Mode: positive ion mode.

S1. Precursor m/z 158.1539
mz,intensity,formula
55.9348,3,
57.0703,12,C4H9+
102.0914,43,C5H12NO+
103.0947,2,
125.0029,2,
128.9509,4,
131.9745,3,
135.9457,2,
146.9616,3,
158.1540,100,C9H20NO+ (precursor)
Which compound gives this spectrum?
C9H20NO+; most likely C9H19NO as [M+H]+. No structure assigned. (p = 0.87). It comes off at 2.8 min.
Possible structures for C9H19NO [M+H]+ (probability): 0.06 3-methyl-N-(2-methylpropyl)butanamide, CC(C)CNC(=O)CC(C)C | 0.06 N-(2-methylpropyl)pentanamide, CCCCC(=O)NCC(C)C | 0.05 N,N-dibutylformamide, CCCCN(C=O)CCCC | 0.83 none of these

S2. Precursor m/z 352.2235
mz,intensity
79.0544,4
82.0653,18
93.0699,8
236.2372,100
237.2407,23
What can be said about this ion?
The ion is C16H35NO5P+. Some main peaks are unassigned, so the spectrum may be mixed. It comes off at 2.8 min.

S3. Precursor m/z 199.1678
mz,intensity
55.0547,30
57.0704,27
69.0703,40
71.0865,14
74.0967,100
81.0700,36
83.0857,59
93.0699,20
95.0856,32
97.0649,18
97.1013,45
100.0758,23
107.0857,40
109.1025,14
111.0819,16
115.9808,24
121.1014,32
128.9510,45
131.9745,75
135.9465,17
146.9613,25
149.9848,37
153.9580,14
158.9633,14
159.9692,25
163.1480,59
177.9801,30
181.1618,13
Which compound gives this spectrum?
Ion formula probably C12H23O2+. The call may need more than this one scan. It comes off at 2.7 min.

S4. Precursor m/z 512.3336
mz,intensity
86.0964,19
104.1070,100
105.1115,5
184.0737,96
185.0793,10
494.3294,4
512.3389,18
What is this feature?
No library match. No formula scored well. Fragments with one fitting formula: 104.1070 C5H14NO+, 86.0964 C5H12N+. It comes off at 2.7 min.

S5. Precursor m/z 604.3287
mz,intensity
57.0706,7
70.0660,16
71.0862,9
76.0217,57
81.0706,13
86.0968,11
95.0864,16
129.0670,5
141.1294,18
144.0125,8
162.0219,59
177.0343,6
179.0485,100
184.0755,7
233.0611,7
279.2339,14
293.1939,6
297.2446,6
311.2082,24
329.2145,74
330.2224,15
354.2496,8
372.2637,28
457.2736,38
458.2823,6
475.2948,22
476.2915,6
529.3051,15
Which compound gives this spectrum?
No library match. No formula scored well. Fragments with one fitting formula: 95.0864 C7H11+, 86.0968 C5H12N+, 81.0706 C6H9+, 71.0862 C5H11+, 70.0660 C4H8N+, 57.0706 C4H9+. It comes off at 2.7 min.

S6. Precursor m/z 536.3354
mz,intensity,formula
86.0965,13,C5H12N+
104.1070,42,C5H14NO+
124.9999,4,C2H6O4P+
184.0735,100,C5H15NO4P+
185.0770,5,
518.3246,8,C26H49NO7P+
Which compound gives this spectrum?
A weak lead: LPC 18:2;O, C26H50NO8P, [M+H]+. (p = 0.95). It comes off at 2.8 min.

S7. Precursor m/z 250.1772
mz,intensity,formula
51.9708,1,
57.0706,2,C4H9+
59.0496,29,C3H7O+
60.0533,2,
81.0706,2,C6H9+
97.0659,2,C6H9O+
164.0728,1,
174.1014,1,
233.1200,2,
250.1774,100,C13H25NNaO2+ (precursor)
Which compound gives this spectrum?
[M+Na]+ of C13H25NO2, probably 1-(heptan-2-ylamino)cyclopentane-1-carboxylic acid, CCCCCC(C)NC1(C(=O)O)CCCC1. Another ion of the same compound would help confirm this. (p = 0.70). It comes off at 2.8 min.

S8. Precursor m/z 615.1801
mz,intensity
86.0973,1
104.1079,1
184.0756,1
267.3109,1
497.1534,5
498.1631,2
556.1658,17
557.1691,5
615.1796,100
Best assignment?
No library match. No formula scored well. Fragments with one fitting formula: 104.1079 C5H14NO+, 86.0973 C5H12N+. It comes off at 2.8 min.

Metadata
Species: Mus musculus
Instrument: Q-Exactive
Preparation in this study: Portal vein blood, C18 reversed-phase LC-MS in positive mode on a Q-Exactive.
Treatment: air (control)
Material: portal vein blood
Latitude and longitude as deposited: 32.84 N, 117.26 W
Time: 4 weeks
Method: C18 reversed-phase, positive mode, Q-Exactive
Genotype: LDLR knockout
Medium: high-fat diet
Project: Mouse Blood Metabolites
Tags: Mouse, Blood
MassIVE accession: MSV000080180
